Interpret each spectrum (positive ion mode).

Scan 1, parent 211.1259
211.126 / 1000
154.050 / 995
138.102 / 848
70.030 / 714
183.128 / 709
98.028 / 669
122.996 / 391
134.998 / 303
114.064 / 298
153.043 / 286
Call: No confident formula. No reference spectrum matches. Observed at 1.2 min.

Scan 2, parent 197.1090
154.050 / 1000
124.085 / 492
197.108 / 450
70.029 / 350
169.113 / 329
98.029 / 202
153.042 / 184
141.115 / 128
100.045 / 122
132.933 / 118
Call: Neutral losses: CO to 169.113. No confident formula. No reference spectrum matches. Observed at 1.5 min.

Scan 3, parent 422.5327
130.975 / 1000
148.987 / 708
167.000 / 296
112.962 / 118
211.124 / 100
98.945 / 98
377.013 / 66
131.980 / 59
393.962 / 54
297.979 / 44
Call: Likely inorganic or metal-containing ion. Observed at 2.6 min.

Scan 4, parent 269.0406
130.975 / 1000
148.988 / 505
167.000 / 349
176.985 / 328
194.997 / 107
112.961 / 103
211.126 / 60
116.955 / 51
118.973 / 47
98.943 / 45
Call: Likely inorganic or metal-containing ion. Observed at 0.8 min.

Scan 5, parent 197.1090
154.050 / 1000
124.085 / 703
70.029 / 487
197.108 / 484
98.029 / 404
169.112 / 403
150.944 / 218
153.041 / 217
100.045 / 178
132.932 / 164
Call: No confident formula. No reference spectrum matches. Observed at 0.9 min.

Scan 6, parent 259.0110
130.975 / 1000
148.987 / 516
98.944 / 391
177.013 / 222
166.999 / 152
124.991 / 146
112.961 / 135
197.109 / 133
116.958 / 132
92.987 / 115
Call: Likely inorganic or metal-containing ion. Observed at 0.8 min.

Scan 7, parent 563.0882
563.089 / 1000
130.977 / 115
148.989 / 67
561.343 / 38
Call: Likely inorganic or metal-containing ion. A better scan would help confirm this. Observed at 5.2 min.

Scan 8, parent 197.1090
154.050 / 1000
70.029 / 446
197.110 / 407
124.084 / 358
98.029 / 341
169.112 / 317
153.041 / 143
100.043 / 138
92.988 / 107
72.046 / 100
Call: No confident formula. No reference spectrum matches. Observed at 3.9 min.

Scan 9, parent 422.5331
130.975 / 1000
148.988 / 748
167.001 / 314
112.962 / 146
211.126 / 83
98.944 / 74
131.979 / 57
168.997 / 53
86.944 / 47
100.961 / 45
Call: Likely inorganic or metal-containing ion. Observed at 4.4 min.

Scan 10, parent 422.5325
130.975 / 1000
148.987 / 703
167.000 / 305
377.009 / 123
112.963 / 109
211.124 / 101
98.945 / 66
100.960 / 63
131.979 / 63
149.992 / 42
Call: Likely inorganic or metal-containing ion. Observed at 3.2 min.

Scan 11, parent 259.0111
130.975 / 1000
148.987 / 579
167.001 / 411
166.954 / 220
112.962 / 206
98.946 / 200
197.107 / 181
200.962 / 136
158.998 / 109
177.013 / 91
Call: Likely inorganic or metal-containing ion. A better scan would help confirm this. Observed at 2.5 min.

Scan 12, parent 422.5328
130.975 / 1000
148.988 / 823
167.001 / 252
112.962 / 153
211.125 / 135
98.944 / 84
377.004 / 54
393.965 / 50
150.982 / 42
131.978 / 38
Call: Likely inorganic or metal-containing ion. Observed at 0.2 min.

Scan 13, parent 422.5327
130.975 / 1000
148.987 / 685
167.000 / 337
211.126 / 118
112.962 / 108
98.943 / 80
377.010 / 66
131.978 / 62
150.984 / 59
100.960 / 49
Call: Likely inorganic or metal-containing ion. Observed at 2.0 min.

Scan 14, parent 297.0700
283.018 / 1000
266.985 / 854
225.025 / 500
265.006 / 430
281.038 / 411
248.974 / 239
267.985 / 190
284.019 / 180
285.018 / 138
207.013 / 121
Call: Likely metal adduct ion. Observed at 4.8 min.

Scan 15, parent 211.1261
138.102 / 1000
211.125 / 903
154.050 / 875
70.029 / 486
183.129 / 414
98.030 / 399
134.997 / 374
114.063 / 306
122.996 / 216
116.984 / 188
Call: No confident formula. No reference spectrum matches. Observed at 0.6 min.

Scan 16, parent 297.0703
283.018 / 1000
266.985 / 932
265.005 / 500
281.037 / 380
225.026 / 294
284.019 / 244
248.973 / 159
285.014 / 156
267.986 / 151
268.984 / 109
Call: Likely metal adduct ion. Observed at 5.3 min.

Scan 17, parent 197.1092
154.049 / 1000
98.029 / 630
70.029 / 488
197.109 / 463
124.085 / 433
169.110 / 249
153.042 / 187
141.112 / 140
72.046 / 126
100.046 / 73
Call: No confident formula. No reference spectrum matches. Observed at 5.1 min.

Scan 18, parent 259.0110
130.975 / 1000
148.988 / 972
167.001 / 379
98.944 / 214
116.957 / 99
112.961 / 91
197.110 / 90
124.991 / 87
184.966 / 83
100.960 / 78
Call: Likely inorganic or metal-containing ion. A better scan would help confirm this. Observed at 0.3 min.

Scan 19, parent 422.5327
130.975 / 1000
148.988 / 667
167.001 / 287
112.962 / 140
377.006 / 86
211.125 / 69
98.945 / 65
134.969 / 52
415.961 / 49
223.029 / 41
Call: Likely inorganic or metal-containing ion. Observed at 3.8 min.

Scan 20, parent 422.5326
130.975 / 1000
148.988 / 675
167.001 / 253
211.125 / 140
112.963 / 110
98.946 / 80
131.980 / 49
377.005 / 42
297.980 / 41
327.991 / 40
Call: Likely inorganic or metal-containing ion. Observed at 1.4 min.

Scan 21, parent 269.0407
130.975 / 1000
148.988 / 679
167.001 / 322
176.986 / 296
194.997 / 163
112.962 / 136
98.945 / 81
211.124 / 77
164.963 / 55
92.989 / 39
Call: Likely inorganic or metal-containing ion. Observed at 1.8 min.

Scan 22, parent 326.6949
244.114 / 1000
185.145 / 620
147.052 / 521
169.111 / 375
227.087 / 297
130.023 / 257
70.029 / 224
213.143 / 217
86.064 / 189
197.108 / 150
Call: Small ions: 70.029 C3H4NO+. No confident formula. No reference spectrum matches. Observed at 2.8 min.

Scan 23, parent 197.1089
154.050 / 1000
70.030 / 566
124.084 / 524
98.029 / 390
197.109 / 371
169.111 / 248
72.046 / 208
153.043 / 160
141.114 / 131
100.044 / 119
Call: No confident formula. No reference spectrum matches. Observed at 2.7 min.

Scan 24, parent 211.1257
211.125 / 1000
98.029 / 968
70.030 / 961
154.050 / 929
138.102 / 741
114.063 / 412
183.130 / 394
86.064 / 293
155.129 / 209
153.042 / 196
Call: Neutral losses: CO to 183.130. No confident formula. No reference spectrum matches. Observed at 4.3 min.

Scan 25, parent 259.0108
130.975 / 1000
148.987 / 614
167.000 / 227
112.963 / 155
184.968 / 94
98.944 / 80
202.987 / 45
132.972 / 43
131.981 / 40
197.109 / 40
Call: Likely inorganic or metal-containing ion. A better scan would help confirm this. Observed at 4.2 min.

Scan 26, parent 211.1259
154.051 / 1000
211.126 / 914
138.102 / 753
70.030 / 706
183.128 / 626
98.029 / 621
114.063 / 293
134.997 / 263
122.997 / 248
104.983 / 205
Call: No confident formula. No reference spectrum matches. Observed at 0.0 min.

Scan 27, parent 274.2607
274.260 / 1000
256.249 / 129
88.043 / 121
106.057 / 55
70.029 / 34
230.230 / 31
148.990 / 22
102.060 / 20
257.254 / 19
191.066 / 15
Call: Neutral losses: H2O to 256.249. Small ions: 70.029 C3H4NO+. No confident formula. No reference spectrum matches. Observed at 4.2 min.

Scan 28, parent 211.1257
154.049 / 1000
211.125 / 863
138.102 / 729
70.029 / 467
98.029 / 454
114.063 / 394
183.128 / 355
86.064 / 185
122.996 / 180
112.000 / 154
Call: No confident formula. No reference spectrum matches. Observed at 3.2 min.

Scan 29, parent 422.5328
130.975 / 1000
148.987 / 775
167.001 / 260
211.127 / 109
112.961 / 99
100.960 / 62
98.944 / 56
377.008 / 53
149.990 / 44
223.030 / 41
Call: Likely inorganic or metal-containing ion. Observed at 0.7 min.

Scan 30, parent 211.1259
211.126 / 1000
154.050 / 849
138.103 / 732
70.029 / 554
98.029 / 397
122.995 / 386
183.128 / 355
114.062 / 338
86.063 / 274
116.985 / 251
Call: No confident formula. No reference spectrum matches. Observed at 1.8 min.

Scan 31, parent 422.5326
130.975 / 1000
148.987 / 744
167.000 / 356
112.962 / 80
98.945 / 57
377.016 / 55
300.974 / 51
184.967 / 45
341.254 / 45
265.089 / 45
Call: Likely inorganic or metal-containing ion. Observed at 5.0 min.

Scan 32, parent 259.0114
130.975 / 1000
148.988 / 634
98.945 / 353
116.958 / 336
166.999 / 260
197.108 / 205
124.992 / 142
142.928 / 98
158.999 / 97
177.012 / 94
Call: Likely inorganic or metal-containing ion. Observed at 1.2 min.

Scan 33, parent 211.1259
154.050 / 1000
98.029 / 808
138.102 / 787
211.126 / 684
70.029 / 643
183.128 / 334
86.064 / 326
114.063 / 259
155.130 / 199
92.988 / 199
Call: No confident formula. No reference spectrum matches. Observed at 3.7 min.

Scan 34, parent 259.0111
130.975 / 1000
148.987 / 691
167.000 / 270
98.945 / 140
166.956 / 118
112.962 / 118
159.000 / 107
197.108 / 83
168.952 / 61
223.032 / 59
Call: Likely inorganic or metal-containing ion. A better scan would help confirm this. Observed at 3.4 min.

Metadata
Instrument: impact HD
Sample metadata: run type: pooled QC
Data set: Human Skin Microbiome Isolates
